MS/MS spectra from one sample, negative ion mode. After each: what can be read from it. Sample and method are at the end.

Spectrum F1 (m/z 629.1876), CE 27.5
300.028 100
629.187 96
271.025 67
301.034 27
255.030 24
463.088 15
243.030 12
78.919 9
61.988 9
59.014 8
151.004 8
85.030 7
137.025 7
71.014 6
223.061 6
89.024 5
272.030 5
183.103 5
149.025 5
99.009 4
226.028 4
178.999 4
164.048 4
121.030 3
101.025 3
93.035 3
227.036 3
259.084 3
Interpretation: [M-H]- of C31H34O14; a weak lead is Cypellogin A, CC(C)(O)C1CC=C(C(=O)OCC2OC(Oc3c(-c4ccc(O)c(O)c4)oc4cc(O)cc(O)c4c3=O)C(O)C(O)C2O)CC1 or something close to it. Likely class: Flavonoids.
Peak assignments: 629.187 C31H33O14- (precursor); 463.088 C21H19O12-; 300.028 C15H8O7-•; 243.030 C13H7O5-; 223.061 C11H11O5-; 183.103 C10H15O3-; 149.025 C8H5O3-; 137.025 C7H5O3-; 99.009 C4H3O3-; 89.024 C3H5O3-; 85.030 C4H5O2-; 71.014 C3H3O2-; 59.014 C2H3O2-
Possible structures for C31H34O14 [M-H]- (probability): Cypellogin A, CC(C)(O)C1CC=C(C(=O)OCC2OC(Oc3c(-c4ccc(O)c(O)c4)oc4cc(O)cc(O)c4c3=O)C(O)C(O)C2O)CC1 (61%); not listed (39%)

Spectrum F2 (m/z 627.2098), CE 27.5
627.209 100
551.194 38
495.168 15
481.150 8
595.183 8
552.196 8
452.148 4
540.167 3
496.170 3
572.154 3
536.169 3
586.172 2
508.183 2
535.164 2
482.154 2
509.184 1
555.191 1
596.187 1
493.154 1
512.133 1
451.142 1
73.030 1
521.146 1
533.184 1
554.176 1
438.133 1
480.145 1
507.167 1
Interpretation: Mass differences fit CH4O to 595.183, C5H8O4 to 495.168. No formula scored well. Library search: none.

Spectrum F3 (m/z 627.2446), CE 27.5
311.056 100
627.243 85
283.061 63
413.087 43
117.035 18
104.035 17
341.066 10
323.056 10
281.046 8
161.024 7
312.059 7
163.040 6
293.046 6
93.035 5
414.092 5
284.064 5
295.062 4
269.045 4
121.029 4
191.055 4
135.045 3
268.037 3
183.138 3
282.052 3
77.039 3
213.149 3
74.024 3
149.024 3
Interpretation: Ion formula probably C33H39O12-.
Peak assignments: 627.243 C33H39O12- (precursor); 323.056 C18H11O6-; 311.056 C17H11O6-; 295.062 C17H11O5-; 293.046 C17H9O5-; 283.061 C16H11O5-; 281.046 C16H9O5-; 163.040 C9H7O3-; 161.024 C9H5O3-; 117.035 C8H5O-; 93.035 C6H5O-

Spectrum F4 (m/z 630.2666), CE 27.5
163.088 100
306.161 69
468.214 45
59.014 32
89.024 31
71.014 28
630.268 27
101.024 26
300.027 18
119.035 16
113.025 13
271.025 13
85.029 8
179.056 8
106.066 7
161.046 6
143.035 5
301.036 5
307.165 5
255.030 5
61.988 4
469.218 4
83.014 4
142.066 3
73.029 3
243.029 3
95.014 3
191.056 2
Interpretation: Mass differences fit C6H10O5 to 468.214, C12H20O10 to 306.161. Fragments with one fitting formula: 163.088 C9H11N2O-, 113.025 C5H5O3-, 106.066 C7H8N-, 101.024 C4H5O3-, 89.024 C3H5O3-, 85.029 C4H5O2-, 71.014 C3H3O2-, 59.014 C2H3O2-. Commonly read as 89.024 (lactate), though other structures fit. Candidate ion formulas, none certain: C31H40N3O11-, score 0.12. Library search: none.

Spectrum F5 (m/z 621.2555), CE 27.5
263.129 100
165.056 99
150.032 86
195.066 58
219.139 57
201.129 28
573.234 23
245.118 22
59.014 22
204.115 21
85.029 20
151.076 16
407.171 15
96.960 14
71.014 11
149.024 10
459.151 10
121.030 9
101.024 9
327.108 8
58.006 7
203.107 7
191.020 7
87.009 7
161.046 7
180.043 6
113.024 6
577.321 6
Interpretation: Ion formula probably C31H41O13-.
Peak assignments: 573.234 C30H37O11- (loss of CH4O2); 459.151 C20H27O12-; 407.171 C21H27O8-; 263.129 C15H19O4-; 219.139 C14H19O2-; 204.115 C13H16O2-•; 203.107 C13H15O2-; 201.129 C14H17O-; 195.066 C10H11O4-; 191.020 C6H7O7-; 165.056 C9H9O3-; 161.046 C6H9O5-; 151.076 C9H11O2-; 150.032 C8H6O3-•; 149.024 C8H5O3-; 121.030 C7H5O2-; 113.024 C5H5O3-; 101.024 C4H5O3-; 87.009 C3H3O3-; 85.029 C4H5O2-; 71.014 C3H3O2-; 59.014 C2H3O2-

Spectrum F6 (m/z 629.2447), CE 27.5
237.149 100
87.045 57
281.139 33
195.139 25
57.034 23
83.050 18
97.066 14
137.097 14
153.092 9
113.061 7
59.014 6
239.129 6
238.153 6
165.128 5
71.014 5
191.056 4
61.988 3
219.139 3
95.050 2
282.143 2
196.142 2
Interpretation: Ion formula probably C29H41O15-.
Peak assignments: 281.139 C15H21O5-; 239.129 C13H19O4-; 237.149 C14H21O3-; 195.139 C12H19O2-; 165.128 C11H17O-; 153.092 C9H13O2-; 137.097 C9H13O-; 113.061 C6H9O2-; 97.066 C6H9O-; 87.045 C4H7O2-; 83.050 C5H7O-; 71.014 C3H3O2-; 59.014 C2H3O2-; 57.034 C3H5O-

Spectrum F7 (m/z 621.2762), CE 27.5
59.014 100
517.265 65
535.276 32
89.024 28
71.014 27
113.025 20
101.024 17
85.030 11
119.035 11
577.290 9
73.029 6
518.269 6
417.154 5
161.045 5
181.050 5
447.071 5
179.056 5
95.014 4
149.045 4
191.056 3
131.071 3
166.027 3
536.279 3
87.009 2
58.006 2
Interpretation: Likely formula C28H46O15 ([M-H]-, ion C28H45O15-).
Peak assignments: 577.290 C27H45O13- (loss of CO2); 535.276 C25H43O12- (loss of C3H2O3); 181.050 C9H9O4-; 179.056 C6H11O6-; 161.045 C6H9O5-; 119.035 C4H7O4-; 113.025 C5H5O3-; 101.024 C4H5O3-; 95.014 C5H3O2-; 89.024 C3H5O3-; 85.030 C4H5O2-; 73.029 C3H5O2-; 71.014 C3H3O2-; 59.014 C2H3O2-

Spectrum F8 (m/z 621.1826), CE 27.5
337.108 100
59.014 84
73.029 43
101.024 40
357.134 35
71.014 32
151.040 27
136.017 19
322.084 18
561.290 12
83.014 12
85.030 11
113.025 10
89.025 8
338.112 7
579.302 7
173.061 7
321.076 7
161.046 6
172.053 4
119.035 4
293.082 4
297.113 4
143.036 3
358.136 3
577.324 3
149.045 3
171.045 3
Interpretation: Likely formula C28H32O13 ([M+HCOO]-, ion C29H33O15-).
Peak assignments: 357.134 C20H21O6-; 337.108 C20H17O5-; 173.061 C11H9O2-; 161.046 C6H9O5-; 151.040 C8H7O3-; 136.017 C7H4O3-•; 113.025 C5H5O3-; 101.024 C4H5O3-; 89.025 C3H5O3-; 85.030 C4H5O2-; 83.014 C4H3O2-; 73.029 C3H5O2-; 71.014 C3H3O2-; 59.014 C2H3O2-

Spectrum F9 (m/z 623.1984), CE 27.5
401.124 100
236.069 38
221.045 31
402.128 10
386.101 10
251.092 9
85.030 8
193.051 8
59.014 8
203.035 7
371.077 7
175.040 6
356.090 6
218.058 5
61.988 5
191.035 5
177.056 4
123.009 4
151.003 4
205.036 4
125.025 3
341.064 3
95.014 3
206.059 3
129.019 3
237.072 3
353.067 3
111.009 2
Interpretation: Likely formula C27H32O13 ([M+CH3COO]-, ion C29H35O15-).
Peak assignments: 401.124 C21H21O8-; 386.101 C20H18O8-•; 251.092 C13H15O5-; 236.069 C12H12O5-•; 221.045 C11H9O5-; 203.035 C11H7O4-; 193.051 C10H9O4-; 191.035 C10H7O4-; 177.056 C10H9O3-; 175.040 C10H7O3-; 85.030 C4H5O2-; 59.014 C2H3O2-

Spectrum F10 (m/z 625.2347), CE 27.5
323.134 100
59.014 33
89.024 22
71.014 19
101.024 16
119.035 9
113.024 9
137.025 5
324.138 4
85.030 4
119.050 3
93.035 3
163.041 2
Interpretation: Ion formula probably C26H41O17-.
Peak assignments: 323.134 C13H23O9-; 137.025 C7H5O3-; 119.035 C4H7O4-; 113.024 C5H5O3-; 101.024 C4H5O3-; 89.024 C3H5O3-; 71.014 C3H3O2-; 59.014 C2H3O2-

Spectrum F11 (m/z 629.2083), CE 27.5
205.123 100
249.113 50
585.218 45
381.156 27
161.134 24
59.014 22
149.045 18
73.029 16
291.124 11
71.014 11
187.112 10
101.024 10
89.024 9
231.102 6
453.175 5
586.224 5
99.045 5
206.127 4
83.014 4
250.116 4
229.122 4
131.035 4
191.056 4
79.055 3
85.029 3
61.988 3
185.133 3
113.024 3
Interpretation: Ion formula probably C28H37O16-.
Peak assignments: 381.156 C19H25O8-; 291.124 C16H19O5-; 249.113 C14H17O4-; 231.102 C14H15O3-; 205.123 C13H17O2-; 187.112 C13H15O-; 161.134 C12H17-; 149.045 C5H9O5-; 101.024 C4H5O3-; 99.045 C5H7O2-; 89.024 C3H5O3-; 83.014 C4H3O2-; 73.029 C3H5O2-; 71.014 C3H3O2-; 59.014 C2H3O2-

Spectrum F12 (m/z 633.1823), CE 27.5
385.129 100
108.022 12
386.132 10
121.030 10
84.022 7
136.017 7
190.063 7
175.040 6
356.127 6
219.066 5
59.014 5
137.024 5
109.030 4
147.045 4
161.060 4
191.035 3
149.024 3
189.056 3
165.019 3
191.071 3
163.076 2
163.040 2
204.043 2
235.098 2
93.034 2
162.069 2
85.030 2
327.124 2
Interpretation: Likely formula C30H34O15 ([M-H]-, ion C30H33O15-).
Peak assignments: 385.129 C21H21O7-; 219.066 C12H11O4-; 175.040 C10H7O3-; 137.024 C7H5O3-; 121.030 C7H5O2-; 109.030 C6H5O2-; 108.022 C6H4O2-•; 59.014 C2H3O2-

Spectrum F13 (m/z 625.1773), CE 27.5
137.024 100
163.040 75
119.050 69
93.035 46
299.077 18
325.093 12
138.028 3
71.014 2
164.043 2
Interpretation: Likely formula C28H34O16 ([M-H]-, ion C28H33O16-).
Peak assignments: 325.093 C15H17O8-; 163.040 C9H7O3-; 137.024 C7H5O3-; 119.050 C8H7O-; 93.035 C6H5O-

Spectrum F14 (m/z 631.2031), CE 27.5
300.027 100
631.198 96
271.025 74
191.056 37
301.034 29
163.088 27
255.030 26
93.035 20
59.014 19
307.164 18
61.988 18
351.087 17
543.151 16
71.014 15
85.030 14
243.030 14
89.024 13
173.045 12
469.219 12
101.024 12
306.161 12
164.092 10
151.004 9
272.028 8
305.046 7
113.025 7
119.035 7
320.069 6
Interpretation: Fragments with one fitting formula: 119.035 C4H7O4-, 113.025 C5H5O3-, 101.024 C4H5O3-, 93.035 C6H5O-, 89.024 C3H5O3-, 85.030 C4H5O2-, 71.014 C3H3O2-, 59.014 C2H3O2-. Commonly read as 93.035 (phenolate), though other structures fit. No formula scored well. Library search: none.

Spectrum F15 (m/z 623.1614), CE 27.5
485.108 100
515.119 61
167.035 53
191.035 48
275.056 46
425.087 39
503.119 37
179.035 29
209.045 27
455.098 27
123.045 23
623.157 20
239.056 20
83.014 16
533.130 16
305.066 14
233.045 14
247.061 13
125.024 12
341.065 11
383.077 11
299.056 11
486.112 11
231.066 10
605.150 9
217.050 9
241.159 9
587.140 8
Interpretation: Likely formula C28H32O16 ([M-H]-, ion C28H31O16-).
Peak assignments: 623.157 C28H31O16- (precursor); 533.130 C25H25O13- (loss of C3H6O3); 515.119 C25H23O12-; 503.119 C24H23O12-; 299.056 C16H11O6-; 239.056 C11H11O6-; 233.045 C12H9O5-; 217.050 C12H9O4-; 209.045 C10H9O5-; 191.035 C10H7O4-; 179.035 C9H7O4-; 167.035 C8H7O4-; 125.024 C6H5O3-; 123.045 C7H7O2-; 83.014 C4H3O2-

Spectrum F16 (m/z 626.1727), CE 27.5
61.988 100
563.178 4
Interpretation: Candidate ion formulas, none certain: C27H32NO16-, score 0.89. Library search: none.

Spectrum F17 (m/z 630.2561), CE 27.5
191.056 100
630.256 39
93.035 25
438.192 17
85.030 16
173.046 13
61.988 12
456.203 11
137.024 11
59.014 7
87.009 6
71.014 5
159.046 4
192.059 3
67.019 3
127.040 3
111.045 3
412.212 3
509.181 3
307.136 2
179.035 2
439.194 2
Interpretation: Ion formula probably C32H40NO12-.
Peak assignments: 630.256 C32H40NO12- (precursor); 456.203 C25H30NO7-; 438.192 C25H28NO6-; 191.056 C7H11O6-; 173.046 C7H9O5-; 137.024 C7H5O3-; 93.035 C6H5O-; 87.009 C3H3O3-; 85.030 C4H5O2-; 71.014 C3H3O2-; 59.014 C2H3O2-

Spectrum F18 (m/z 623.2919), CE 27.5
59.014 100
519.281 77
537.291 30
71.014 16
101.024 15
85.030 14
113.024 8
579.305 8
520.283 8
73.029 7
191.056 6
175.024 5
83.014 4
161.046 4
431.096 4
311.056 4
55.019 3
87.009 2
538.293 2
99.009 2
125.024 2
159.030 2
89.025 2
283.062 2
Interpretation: Ion formula probably C28H47O15-.
Peak assignments: 579.305 C27H47O13- (loss of CO2); 537.291 C25H45O12- (loss of C3H2O3); 519.281 C25H43O11-; 191.056 C7H11O6-; 175.024 C6H7O6-; 113.024 C5H5O3-; 101.024 C4H5O3-; 85.030 C4H5O2-; 83.014 C4H3O2-; 73.029 C3H5O2-; 71.014 C3H3O2-; 59.014 C2H3O2-

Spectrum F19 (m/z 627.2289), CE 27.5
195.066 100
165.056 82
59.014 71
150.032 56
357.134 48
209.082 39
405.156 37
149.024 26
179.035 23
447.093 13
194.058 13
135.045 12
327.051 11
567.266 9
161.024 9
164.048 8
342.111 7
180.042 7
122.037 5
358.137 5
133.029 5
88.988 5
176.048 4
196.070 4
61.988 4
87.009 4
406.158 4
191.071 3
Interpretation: [M+CH3COO]- of C27H36O13; a weak lead is Citrusin B, COc1cc(C(O)C(CO)Oc2c(OC)cc(C=CCO)cc2OC)ccc1OC1OC(CO)C(O)C(O)C1O or something close to it. Likely class: Lignan glycosides.
Peak assignments: 405.156 C21H25O8-; 357.134 C20H21O6-; 327.051 C17H11O7-; 209.082 C11H13O4-; 195.066 C10H11O4-; 194.058 C10H10O4-•; 179.035 C9H7O4-; 165.056 C9H9O3-; 161.024 C9H5O3-; 150.032 C8H6O3-•; 149.024 C8H5O3-; 135.045 C8H7O2-; 133.029 C8H5O2-; 88.988 C2HO4-; 59.014 C2H3O2-
Possible structures for C27H36O13 [M+CH3COO]- (probability): Citrusin B, COc1cc(C(O)C(CO)Oc2c(OC)cc(C=CCO)cc2OC)ccc1OC1OC(CO)C(O)C(O)C1O (38%); not listed (62%)

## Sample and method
Organism listed for the study: Zanthoxylum armatum
Instrument: Q Exactive
Data set: Reference metabolome of Zanthoxylum armatum, several tissues, redundant spectra removed
